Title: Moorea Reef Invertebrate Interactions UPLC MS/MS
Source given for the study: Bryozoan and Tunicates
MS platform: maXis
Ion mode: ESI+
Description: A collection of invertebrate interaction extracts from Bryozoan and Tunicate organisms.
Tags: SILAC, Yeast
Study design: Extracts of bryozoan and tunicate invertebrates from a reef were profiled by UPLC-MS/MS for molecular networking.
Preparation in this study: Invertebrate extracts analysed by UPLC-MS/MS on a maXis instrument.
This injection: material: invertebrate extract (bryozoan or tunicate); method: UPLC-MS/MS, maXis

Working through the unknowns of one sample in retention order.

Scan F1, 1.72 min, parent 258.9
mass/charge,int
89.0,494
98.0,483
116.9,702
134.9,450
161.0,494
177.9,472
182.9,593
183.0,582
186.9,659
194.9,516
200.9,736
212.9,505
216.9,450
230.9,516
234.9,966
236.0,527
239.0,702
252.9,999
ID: Likely inorganic or metal-containing ion.

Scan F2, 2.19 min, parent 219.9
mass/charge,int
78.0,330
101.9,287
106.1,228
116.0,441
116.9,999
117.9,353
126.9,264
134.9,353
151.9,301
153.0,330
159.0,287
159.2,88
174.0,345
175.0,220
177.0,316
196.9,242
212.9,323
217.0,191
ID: Likely inorganic or metal-containing ion.

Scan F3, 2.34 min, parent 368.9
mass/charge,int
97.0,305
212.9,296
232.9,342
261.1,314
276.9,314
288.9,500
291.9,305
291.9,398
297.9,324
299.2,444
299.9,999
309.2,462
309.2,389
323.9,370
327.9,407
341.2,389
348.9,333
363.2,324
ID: Likely inorganic or metal-containing ion.

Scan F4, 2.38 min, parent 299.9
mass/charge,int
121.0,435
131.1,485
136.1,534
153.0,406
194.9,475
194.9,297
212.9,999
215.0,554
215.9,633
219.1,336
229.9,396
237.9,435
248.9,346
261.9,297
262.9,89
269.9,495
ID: Likely inorganic or metal-containing ion.

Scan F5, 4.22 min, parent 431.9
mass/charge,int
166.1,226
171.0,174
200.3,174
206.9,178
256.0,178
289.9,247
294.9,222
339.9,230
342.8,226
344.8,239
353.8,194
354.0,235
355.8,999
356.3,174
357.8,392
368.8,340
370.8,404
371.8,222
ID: Likely inorganic or metal-containing ion.

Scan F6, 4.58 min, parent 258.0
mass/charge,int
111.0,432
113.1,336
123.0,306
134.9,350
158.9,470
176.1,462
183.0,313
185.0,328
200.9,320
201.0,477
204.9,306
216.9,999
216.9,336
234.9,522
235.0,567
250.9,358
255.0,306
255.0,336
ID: Likely inorganic or metal-containing ion.

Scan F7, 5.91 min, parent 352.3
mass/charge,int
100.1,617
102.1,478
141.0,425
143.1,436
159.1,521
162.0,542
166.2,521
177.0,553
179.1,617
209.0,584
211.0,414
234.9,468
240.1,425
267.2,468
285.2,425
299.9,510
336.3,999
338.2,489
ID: Tentative composition C22H42NO2+.

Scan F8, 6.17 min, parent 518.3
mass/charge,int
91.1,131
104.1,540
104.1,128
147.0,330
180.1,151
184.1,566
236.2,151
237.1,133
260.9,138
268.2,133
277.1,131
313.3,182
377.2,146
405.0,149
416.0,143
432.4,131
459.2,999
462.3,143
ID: Tentatively the lipid LPC 16:0 (C24H50NO7P, [M+Na]+). This ion alone may not settle the call.

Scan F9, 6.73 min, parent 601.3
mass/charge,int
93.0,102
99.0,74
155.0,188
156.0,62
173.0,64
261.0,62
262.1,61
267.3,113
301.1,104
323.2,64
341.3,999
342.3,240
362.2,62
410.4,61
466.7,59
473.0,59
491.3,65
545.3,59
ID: Tentatively the lipid LPI 18:0 (C27H53O12P, [M+H]+).

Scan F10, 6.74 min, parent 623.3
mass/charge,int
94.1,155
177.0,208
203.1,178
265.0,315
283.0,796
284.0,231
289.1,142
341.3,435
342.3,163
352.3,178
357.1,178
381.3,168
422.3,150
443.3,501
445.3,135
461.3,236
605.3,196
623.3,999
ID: The ion is C27H53NaO12P+. A better scan would help confirm this.

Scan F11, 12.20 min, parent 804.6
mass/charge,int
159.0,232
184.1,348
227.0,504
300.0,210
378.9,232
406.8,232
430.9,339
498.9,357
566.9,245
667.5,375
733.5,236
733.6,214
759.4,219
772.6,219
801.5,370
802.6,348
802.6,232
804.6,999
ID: Tentative composition C45H84NNaO7P+. This ion alone may not settle the call.

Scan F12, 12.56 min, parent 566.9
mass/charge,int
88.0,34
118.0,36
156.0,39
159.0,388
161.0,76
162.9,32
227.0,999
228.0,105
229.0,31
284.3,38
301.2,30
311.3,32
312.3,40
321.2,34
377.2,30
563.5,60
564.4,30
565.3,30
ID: Reads as salt cluster ion (C8O8F12Na5+).

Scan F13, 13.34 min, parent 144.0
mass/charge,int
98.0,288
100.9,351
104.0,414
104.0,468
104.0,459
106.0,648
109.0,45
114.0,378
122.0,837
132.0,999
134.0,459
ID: Likely inorganic or metal-containing ion.

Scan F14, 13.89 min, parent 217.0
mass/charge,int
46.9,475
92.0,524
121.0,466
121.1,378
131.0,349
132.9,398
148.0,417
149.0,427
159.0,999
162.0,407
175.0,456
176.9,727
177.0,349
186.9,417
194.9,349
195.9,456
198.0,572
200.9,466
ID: Likely inorganic or metal-containing ion.
